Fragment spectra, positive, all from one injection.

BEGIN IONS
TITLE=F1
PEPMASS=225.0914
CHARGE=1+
91.0543 5 C7H7+
93.0706 4 C7H9+
101.9498 5
105.0337 45 C7H5O+
159.9685 5
165.0703 31 C13H9+ (C2H4O2 lost)
197.0960 100 C14H13O+ (CO lost)
198.0981 4
205.9204 4
216.0597 4
225.0919 25 precursor
END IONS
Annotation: [M+H-H2O]+ of C15H14O3; best candidate, uncertain: methyl 2-hydroxy-2,2-diphenylacetate, COC(=O)C(O)(c1ccccc1)c1ccccc1. (p = 0.67). It comes off at 338 s.
Possible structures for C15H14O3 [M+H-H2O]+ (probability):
67% methyl 2-hydroxy-2,2-diphenylacetate, COC(=O)C(O)(c1ccccc1)c1ccccc1
33% other

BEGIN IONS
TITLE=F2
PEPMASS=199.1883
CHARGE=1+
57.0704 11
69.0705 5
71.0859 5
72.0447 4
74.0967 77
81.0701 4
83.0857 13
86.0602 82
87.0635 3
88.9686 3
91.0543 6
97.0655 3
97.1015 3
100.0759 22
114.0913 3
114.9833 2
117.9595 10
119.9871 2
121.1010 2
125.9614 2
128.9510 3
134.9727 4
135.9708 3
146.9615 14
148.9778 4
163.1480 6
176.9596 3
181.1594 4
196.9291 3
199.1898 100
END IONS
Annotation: Not annotated. It comes off at 331 s.

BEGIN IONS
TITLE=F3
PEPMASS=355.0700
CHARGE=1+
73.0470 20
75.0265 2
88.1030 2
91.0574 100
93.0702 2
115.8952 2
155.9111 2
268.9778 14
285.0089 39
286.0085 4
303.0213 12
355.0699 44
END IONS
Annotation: Likely siloxane background ion. (p = 0.95). It comes off at 333 s.

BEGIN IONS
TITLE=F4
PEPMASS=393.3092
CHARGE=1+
73.9934 6
126.0526 46 C4H9NNaO2+
160.9217 7
268.2636 31 C17H34NO+
290.2449 32 C17H33NNaO+
335.3024 46 C19H40N2NaO+ (C2H2O2 lost)
393.3083 100 precursor
END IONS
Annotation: Likely Myristamidopropyl betaine, CCCCCCCCCCCCCC(=O)NCCC[N+](C)(C)CC(=O)[O-] or a close isomer (C21H42N2O3, [M+Na]+). Likely class: Carboxylic acids and derivatives. (p = 0.74). It comes off at 333 s.
Possible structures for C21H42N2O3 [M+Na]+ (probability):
74% Myristamidopropyl betaine, CCCCCCCCCCCCCC(=O)NCCC[N+](C)(C)CC(=O)[O-]
26% other

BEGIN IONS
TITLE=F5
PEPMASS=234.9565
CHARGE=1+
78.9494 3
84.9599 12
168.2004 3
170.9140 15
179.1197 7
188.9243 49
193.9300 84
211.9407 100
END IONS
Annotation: Likely inorganic or metal-containing ion. (p = 0.80). It comes off at 334 s.

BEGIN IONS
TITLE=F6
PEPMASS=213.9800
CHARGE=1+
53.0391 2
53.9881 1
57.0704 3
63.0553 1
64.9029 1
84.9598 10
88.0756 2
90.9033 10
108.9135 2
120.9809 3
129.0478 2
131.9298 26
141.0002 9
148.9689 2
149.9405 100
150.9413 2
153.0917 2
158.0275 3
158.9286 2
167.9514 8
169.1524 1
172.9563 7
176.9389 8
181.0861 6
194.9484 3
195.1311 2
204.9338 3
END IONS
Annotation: Likely inorganic or metal-containing ion. (p = 0.80). It comes off at 336 s.

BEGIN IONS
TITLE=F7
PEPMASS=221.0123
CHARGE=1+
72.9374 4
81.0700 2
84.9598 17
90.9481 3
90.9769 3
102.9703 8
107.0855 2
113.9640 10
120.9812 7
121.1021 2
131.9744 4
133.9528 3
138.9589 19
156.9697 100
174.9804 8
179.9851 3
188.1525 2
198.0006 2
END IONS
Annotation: Likely inorganic or metal-containing ion. (p = 0.80). It comes off at 330 s.

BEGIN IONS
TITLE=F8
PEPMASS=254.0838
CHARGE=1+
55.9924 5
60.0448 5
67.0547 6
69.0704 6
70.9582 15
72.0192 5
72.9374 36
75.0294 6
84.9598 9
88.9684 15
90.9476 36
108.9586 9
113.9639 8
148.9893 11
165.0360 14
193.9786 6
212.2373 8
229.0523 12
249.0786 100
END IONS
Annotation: Reads as iron adduct ion (FeC11H20NO2+). (p = 0.87). It comes off at 326 s.

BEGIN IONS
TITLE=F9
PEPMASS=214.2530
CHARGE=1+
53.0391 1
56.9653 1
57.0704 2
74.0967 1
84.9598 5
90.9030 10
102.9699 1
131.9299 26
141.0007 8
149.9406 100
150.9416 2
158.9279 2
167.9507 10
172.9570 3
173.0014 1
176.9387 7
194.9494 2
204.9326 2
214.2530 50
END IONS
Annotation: Tentative composition C14H32N+. Some main peaks are unassigned, so the spectrum may be mixed. It comes off at 325 s.

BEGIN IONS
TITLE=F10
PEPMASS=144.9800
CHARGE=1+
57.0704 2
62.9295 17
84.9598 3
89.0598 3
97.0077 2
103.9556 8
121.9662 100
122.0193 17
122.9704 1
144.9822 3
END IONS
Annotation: Likely inorganic or metal-containing ion. (p = 0.80). It comes off at 344 s.

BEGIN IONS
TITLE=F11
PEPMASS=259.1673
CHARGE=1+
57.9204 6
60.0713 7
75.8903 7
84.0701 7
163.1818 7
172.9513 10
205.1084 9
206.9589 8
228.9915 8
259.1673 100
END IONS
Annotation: Tentative composition C15H24NaO2+. Another ion of the same compound would help confirm this. It comes off at 326 s.

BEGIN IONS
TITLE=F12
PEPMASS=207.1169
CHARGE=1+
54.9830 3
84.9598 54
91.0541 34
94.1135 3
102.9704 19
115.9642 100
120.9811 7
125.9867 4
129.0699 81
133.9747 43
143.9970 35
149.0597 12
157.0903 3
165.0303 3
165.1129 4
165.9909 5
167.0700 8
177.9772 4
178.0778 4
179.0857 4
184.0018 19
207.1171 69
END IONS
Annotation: Tentative composition C16H15+. The call may need more than this one scan. Some main peaks are unassigned, so the spectrum may be mixed. It comes off at 335 s.

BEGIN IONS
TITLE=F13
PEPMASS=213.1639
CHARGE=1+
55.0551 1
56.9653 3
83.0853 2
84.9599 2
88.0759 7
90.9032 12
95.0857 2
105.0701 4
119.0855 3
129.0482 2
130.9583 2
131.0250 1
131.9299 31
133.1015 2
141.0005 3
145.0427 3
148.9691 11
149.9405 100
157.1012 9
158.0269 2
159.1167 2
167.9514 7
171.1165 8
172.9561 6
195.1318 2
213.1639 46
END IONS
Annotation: Tentative composition C16H21+. The call may need more than this one scan. Some main peaks are unassigned, so the spectrum may be mixed. It comes off at 342 s.

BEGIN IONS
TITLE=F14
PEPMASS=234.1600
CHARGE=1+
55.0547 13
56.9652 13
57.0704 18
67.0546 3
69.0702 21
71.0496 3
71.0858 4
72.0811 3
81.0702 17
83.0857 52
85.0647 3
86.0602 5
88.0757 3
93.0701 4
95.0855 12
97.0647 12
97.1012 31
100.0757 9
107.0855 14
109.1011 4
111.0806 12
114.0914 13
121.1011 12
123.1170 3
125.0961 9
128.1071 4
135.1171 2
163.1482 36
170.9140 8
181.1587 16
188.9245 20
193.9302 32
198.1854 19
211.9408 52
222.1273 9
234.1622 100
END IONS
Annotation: No confident match or formula. It comes off at 341 s.

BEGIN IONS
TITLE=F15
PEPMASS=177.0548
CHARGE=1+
50.9317 1
58.0656 3
88.0215 12
88.9531 2
91.0900 2
94.8991 3
119.0491 10 C8H7O+ (C2H2O2 lost)
119.0845 2
121.0286 2
121.1012 3
149.0235 100 C8H5O3+ (C2H4 lost)
150.0271 2
150.8472 2
153.9371 9
153.9804 3
154.9743 11
172.9525 32
END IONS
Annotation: [M+H-H2O]+ of C10H10O4; best candidate, uncertain: Monoethyl phthalate, CCOC(=O)c1ccccc1C(=O)O. The call may need more than this one scan. (p = 0.51). It comes off at 329 s.
Possible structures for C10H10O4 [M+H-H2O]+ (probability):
51% Monoethyl phthalate, CCOC(=O)c1ccccc1C(=O)O
49% other

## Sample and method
Mass spectrometer: Q Exactive
Method: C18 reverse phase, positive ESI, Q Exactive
Run type: standard
Title: ONR Primary Bile acids
Keywords: GNPS, Metabolomics, Bile acids
